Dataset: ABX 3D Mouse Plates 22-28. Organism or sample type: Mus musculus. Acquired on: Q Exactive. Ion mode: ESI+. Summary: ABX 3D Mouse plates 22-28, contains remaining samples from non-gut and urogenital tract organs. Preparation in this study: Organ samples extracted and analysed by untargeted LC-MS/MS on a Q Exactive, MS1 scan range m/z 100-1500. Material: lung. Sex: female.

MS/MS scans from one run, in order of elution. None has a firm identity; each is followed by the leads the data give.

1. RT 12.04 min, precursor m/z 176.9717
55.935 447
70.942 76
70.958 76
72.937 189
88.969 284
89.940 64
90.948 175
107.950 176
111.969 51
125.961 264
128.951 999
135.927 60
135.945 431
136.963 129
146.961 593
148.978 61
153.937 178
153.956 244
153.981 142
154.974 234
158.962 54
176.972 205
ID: Likely inorganic or metal-containing ion. (p = 0.80)

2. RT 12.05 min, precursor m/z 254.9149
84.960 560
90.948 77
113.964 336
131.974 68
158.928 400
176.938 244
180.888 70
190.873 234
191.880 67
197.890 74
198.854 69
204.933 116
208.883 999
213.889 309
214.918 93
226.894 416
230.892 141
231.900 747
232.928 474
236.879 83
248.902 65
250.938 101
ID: Likely inorganic or metal-containing ion. (p = 0.80)

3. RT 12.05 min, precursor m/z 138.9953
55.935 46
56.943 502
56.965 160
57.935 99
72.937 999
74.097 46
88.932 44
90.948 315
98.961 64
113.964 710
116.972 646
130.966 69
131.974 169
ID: Likely inorganic or metal-containing ion. (p = 0.80)

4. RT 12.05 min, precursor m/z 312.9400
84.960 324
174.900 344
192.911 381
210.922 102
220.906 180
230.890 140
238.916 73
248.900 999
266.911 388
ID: Likely inorganic or metal-containing ion. (p = 0.80)

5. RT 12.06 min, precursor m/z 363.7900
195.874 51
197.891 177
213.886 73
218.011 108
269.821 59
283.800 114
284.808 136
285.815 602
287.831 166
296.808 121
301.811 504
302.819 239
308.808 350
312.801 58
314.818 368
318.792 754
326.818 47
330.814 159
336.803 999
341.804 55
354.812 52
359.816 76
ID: Likely inorganic or metal-containing ion. (p = 0.80)

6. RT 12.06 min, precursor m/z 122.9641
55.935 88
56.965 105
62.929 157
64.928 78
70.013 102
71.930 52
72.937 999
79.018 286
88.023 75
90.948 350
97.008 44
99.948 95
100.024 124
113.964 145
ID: Likely inorganic or metal-containing ion. (p = 0.80)

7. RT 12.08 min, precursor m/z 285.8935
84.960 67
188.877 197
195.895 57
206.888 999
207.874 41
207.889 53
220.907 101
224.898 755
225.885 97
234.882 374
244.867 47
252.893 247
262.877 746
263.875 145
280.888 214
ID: Likely inorganic or metal-containing ion. (p = 0.80)

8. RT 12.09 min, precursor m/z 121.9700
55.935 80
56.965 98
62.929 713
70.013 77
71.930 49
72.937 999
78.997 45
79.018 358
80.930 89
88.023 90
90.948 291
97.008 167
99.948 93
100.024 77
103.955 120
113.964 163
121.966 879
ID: Likely inorganic or metal-containing ion. (p = 0.80)

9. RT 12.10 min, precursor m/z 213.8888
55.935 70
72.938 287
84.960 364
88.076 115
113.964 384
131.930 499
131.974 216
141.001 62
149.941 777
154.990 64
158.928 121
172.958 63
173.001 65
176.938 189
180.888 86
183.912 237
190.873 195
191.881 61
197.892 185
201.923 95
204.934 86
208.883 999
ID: Likely inorganic or metal-containing ion. (p = 0.80)

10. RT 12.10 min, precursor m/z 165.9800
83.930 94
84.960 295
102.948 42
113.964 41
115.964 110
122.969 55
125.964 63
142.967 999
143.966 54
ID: Likely inorganic or metal-containing ion. (p = 0.80)

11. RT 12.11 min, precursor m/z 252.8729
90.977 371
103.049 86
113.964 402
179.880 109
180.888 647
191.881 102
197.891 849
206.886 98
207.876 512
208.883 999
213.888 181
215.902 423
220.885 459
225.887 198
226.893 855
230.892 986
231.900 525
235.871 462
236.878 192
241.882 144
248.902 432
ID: Likely inorganic or metal-containing ion. (p = 0.80)

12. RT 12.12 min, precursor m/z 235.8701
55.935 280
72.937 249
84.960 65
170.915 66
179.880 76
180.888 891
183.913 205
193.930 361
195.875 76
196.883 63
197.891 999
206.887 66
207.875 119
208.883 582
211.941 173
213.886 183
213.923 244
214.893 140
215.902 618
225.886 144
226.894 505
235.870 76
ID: Likely inorganic or metal-containing ion. (p = 0.80)

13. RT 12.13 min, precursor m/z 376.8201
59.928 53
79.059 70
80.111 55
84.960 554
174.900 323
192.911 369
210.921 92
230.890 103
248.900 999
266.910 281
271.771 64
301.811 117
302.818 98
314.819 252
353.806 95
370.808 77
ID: Likely inorganic or metal-containing ion. (p = 0.80)

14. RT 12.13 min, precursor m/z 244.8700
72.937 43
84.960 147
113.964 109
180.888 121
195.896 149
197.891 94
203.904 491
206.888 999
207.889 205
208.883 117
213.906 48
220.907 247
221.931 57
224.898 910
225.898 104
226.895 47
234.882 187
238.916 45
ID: Likely inorganic or metal-containing ion. (p = 0.80)

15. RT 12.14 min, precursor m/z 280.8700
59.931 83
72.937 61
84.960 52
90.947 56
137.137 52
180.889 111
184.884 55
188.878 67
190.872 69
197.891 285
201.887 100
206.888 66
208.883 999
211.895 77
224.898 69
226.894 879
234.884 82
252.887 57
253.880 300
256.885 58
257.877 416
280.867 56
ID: Likely inorganic or metal-containing ion. (p = 0.80)
